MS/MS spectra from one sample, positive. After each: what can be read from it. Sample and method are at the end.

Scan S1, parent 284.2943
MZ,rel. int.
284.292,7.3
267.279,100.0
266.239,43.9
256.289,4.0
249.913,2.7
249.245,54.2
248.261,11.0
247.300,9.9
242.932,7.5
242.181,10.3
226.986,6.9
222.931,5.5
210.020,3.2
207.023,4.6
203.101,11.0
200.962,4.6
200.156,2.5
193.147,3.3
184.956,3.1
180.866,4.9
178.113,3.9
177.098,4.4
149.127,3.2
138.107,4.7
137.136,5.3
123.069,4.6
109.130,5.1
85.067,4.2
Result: Tentative composition C18H38NO+. A better scan would help confirm this. Much of the strong signal is not assigned to this ion. Observed at 1.3 min.

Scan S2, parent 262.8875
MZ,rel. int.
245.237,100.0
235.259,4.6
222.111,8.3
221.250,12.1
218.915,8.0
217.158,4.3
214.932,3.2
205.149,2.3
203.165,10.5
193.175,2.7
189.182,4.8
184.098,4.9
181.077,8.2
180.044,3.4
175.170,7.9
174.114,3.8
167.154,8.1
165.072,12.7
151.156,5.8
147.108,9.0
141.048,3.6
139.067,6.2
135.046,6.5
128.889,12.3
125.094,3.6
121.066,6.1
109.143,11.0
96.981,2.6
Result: Reads as inorganic or metal-containing ion. A better scan would help confirm this. Observed at 1.5 min.

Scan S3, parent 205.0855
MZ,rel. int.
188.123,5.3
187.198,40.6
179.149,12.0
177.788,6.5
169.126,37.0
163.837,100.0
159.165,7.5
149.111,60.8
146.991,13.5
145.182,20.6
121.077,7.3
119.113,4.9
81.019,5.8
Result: Reads as inorganic or metal-containing ion. A better scan would help confirm this. Observed at 1.5 min.

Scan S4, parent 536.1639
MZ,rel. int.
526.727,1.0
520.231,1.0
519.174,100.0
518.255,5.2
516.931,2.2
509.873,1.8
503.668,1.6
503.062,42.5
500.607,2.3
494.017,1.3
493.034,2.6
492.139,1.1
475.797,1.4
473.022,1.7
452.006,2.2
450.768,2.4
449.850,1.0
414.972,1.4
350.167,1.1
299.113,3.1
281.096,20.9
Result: Reads as siloxane background ion. A better scan would help confirm this. Observed at 1.5 min.

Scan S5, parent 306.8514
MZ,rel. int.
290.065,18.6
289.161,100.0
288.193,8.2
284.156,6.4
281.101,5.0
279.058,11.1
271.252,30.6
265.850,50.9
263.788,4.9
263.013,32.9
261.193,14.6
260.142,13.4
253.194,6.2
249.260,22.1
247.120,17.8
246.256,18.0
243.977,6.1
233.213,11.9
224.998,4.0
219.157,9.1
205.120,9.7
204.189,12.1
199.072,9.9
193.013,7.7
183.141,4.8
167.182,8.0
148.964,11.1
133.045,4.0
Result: Reads as inorganic or metal-containing ion. A better scan would help confirm this. Observed at 1.5 min.

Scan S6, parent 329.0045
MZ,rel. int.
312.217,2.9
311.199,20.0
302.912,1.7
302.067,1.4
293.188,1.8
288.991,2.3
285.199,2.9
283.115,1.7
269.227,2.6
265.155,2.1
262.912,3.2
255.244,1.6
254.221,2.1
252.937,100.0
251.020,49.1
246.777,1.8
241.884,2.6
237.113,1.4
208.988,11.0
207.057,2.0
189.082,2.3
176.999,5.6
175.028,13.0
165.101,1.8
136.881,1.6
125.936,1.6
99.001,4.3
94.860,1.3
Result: Reads as inorganic or metal-containing ion. A better scan would help confirm this. Observed at 1.6 min.

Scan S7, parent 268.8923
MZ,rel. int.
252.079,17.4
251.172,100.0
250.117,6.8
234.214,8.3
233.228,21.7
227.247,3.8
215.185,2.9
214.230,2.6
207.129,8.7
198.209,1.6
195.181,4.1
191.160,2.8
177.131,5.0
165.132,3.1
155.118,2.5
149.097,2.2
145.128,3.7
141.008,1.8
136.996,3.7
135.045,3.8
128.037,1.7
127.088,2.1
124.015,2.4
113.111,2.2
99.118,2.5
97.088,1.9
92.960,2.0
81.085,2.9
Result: Reads as inorganic or metal-containing ion. A better scan would help confirm this. Observed at 1.8 min.

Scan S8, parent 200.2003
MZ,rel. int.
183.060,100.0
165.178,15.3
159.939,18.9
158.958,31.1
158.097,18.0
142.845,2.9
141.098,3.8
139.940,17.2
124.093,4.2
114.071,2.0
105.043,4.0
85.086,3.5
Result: Tentative composition C12H26NO+. A better scan would help confirm this. Much of the strong signal is not assigned to this ion. Observed at 1.9 min.

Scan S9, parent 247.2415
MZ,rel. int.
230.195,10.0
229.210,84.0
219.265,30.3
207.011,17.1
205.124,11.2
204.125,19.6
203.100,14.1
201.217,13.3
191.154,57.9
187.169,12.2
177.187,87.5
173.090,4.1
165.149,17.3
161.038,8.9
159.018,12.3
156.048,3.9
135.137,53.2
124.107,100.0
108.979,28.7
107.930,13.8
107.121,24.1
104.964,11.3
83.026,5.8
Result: Tentative composition C18H31+. Possibly formed in the source. Much of the strong signal is not assigned to this ion. Observed at 2.0 min.

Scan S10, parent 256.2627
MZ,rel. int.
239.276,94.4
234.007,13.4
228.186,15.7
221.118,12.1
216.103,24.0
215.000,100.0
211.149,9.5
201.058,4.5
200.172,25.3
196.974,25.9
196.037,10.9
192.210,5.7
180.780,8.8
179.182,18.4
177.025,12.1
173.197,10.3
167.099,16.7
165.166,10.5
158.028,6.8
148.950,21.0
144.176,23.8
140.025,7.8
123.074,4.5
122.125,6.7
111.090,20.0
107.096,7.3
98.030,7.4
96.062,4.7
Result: Tentative composition C16H34NO+. A better scan would help confirm this. Much of the strong signal is not assigned to this ion. Observed at 2.1 min.

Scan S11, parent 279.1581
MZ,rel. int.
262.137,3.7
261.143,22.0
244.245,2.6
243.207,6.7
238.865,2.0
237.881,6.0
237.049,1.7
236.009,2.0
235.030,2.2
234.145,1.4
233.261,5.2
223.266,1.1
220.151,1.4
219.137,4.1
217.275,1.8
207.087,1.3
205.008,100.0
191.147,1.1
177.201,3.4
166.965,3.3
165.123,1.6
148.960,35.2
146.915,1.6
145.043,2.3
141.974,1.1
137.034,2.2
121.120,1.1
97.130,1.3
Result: Tentative composition C16H23O4+. A better scan would help confirm this. Much of the strong signal is not assigned to this ion. Observed at 2.2 min.

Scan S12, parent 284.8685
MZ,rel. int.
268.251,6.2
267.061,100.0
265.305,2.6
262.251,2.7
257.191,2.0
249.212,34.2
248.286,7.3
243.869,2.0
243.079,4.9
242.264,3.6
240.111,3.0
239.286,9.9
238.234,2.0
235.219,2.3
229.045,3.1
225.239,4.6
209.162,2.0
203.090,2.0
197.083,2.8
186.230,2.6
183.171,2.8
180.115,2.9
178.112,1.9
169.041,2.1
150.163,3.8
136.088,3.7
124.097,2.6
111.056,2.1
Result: Reads as inorganic or metal-containing ion. A better scan would help confirm this. Observed at 2.3 min.

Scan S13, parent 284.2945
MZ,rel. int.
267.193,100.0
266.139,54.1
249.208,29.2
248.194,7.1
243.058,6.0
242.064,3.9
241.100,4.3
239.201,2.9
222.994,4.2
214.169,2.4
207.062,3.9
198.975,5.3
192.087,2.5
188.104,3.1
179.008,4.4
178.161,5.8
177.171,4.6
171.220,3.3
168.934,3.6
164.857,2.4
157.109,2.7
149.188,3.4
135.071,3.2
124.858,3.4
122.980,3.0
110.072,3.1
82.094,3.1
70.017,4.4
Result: Tentative composition C18H38NO+. A better scan would help confirm this. Much of the strong signal is not assigned to this ion. Observed at 2.3 min.

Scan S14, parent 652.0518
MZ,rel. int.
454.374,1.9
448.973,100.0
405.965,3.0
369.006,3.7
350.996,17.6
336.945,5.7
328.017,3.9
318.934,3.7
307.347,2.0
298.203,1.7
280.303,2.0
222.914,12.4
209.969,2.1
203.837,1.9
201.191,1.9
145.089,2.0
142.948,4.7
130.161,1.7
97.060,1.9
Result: Reads as inorganic or metal-containing ion. Observed at 2.5 min.

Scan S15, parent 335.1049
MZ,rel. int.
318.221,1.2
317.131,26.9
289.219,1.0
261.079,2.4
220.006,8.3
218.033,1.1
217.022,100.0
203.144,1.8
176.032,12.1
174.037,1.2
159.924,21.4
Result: The ion is C16H19N2O4S+. A better scan would help confirm this. Observed at 2.7 min.

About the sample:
Species: Homo sapiens
Instrument: LTQ Orbitrap Velos
Study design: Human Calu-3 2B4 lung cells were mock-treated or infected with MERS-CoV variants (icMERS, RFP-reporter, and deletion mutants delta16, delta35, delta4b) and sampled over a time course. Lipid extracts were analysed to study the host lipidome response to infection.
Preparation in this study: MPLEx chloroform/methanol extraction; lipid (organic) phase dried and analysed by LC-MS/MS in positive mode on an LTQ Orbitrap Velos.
Time: 12 hours
Treatment: mock infection
Material: Calu-3 2B4 cells
Method: lipidomics, positive mode
Title: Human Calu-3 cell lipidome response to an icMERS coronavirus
